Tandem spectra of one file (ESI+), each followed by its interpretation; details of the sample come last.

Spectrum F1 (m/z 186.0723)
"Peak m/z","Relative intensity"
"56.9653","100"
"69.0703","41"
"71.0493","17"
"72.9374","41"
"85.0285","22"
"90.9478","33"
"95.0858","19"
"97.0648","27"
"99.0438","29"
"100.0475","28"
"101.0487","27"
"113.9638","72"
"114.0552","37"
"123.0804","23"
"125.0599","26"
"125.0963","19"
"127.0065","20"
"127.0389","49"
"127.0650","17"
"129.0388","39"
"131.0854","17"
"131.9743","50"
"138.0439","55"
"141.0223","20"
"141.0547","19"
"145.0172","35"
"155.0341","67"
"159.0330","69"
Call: By mass alone: 125.0599 C7H9O2+, 71.0493 C4H7O+. Eluted at 1.5 min.

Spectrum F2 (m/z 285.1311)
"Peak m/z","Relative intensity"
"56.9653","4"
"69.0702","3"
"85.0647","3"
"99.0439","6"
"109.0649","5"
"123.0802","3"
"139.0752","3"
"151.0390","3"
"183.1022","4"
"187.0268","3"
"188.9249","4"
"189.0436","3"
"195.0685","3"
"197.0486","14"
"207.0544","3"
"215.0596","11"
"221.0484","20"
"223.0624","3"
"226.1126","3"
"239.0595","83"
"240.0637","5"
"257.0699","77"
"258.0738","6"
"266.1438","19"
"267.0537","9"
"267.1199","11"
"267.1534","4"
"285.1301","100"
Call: Neutral losses: H2O to 267.1199. By mass alone: 109.0649 C7H9O+, 99.0439 C5H7O2+. Eluted at 1.5 min.

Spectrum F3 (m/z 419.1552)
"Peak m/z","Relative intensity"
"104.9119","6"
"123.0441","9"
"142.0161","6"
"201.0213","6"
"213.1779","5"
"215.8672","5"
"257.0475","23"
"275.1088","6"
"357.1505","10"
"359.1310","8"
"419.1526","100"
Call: By mass alone: 123.0441 C7H7O2+. Tentative formulas, best first: C22H28ClN2O2S+, score 0.11. Eluted at 1.3 min.

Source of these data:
Acquired on: Q Exactive
Sample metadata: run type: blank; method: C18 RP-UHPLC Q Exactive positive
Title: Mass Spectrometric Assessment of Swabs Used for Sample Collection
Tags: Swab, metabolomics, GNPS, feces
Repository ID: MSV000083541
